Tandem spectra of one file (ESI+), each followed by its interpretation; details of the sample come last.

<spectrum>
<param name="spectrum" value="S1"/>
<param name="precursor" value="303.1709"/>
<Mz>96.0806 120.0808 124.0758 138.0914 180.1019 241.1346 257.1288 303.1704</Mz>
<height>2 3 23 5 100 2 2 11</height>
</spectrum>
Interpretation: Best ion formula, uncertain: C17H23N2O3+. (p = 0.53). Eluted at 164 s.
Annotated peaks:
- m/z 303.1704 precursor
- m/z 180.1019 C10H14NO2+
- m/z 138.0914 C8H12NO+
- m/z 124.0758 C7H10NO+

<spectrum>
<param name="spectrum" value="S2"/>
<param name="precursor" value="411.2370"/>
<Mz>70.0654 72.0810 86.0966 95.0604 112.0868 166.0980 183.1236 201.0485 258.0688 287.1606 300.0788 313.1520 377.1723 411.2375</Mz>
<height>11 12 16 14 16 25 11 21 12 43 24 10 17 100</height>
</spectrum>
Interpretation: Fragments with one fitting formula: 166.0980 C8H12N3O+, 112.0868 C5H10N3+, 95.0604 C5H7N2+, 86.0966 C5H12N+, 72.0810 C4H10N+, 70.0654 C4H8N+. Commonly read as 86.0966 (leucine or isoleucine immonium), 70.0654 (proline immonium), though other structures fit. No formula scored well. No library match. Eluted at 151 s.

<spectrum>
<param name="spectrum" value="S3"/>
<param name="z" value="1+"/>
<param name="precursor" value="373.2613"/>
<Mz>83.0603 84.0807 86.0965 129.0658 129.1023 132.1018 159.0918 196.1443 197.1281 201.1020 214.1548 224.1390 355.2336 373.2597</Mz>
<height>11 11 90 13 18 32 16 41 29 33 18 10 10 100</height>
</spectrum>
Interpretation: Fragments with one fitting formula: 159.0918 C10H11N2+, 132.1018 C6H14NO2+, 129.1023 C6H13N2O+, 129.0658 C5H9N2O2+, 86.0965 C5H12N+, 84.0807 C5H10N+, 83.0603 C4H7N2+. Commonly read as 159.0918 (tryptophan immonium), 86.0965 (leucine or isoleucine immonium), though other structures fit. No formula scored well. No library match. Eluted at 153 s.

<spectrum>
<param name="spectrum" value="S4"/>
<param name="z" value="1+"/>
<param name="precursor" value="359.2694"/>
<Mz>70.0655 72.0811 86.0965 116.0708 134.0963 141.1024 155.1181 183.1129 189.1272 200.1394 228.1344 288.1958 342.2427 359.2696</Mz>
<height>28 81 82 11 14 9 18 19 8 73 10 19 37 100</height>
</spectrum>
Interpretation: Mass differences fit NH3 to 342.2427. Fragments with one fitting formula: 155.1181 C8H15N2O+, 141.1024 C7H13N2O+, 134.0963 C9H12N+, 116.0708 C5H10NO2+, 86.0965 C5H12N+, 72.0811 C4H10N+, 70.0655 C4H8N+. Commonly read as 86.0965 (leucine or isoleucine immonium), 70.0655 (proline immonium), though other structures fit. No formula scored well. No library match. Eluted at 164 s.

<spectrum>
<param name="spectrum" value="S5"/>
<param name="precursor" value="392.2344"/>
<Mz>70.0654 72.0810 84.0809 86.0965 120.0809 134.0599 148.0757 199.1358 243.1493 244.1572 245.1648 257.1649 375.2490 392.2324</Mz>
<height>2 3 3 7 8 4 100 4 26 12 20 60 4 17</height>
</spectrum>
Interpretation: Fragments with one fitting formula: 120.0809 C8H10N+, 86.0965 C5H12N+. Candidate ion formulas, none certain: C24H30N3O2+, score 0.11. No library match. Eluted at 170 s.

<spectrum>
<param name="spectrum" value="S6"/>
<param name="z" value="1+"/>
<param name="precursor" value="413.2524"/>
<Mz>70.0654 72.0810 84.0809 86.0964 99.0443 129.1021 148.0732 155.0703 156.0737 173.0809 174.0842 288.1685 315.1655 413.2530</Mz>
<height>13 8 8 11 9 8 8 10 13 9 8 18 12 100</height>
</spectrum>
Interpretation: Fragments with one fitting formula: 173.0809 C8H13O4+, 155.0703 C8H11O3+, 129.1021 C6H13N2O+, 99.0443 C5H7O2+, 86.0964 C5H12N+, 84.0809 C5H10N+, 72.0810 C4H10N+, 70.0654 C4H8N+. Commonly read as 86.0964 (leucine or isoleucine immonium), 84.0809 (lysine or pipecolate immonium), 70.0654 (proline immonium), though other structures fit. No formula scored well. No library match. Eluted at 163 s.

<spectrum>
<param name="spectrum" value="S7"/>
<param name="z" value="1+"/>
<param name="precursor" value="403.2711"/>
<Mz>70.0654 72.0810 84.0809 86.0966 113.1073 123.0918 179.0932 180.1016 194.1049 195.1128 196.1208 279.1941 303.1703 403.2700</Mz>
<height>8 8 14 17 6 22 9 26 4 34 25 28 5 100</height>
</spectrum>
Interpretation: Fragments with one fitting formula: 123.0918 C7H11N2+, 113.1073 C6H13N2+, 86.0966 C5H12N+, 84.0809 C5H10N+, 72.0810 C4H10N+, 70.0654 C4H8N+. Commonly read as 86.0966 (leucine or isoleucine immonium), 84.0809 (lysine or pipecolate immonium), 70.0654 (proline immonium), though other structures fit. Candidate ion formulas, none certain: C22H35N4O3+, score 0.09. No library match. Eluted at 155 s.

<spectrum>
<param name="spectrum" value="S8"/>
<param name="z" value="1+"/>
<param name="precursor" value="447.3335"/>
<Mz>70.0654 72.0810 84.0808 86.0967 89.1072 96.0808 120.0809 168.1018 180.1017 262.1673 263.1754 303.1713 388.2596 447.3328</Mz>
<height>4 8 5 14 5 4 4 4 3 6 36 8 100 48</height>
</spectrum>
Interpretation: Mass differences fit C3H9N to 388.2596. Fragments with one fitting formula: 86.0967 C5H12N+, 72.0810 C4H10N+. Candidate ion formulas, none certain: C25H43N4O3+, score 0.38. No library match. Eluted at 170 s.

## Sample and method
Source given for the study: environmental samples
Instrument: Q Exactive
Preparation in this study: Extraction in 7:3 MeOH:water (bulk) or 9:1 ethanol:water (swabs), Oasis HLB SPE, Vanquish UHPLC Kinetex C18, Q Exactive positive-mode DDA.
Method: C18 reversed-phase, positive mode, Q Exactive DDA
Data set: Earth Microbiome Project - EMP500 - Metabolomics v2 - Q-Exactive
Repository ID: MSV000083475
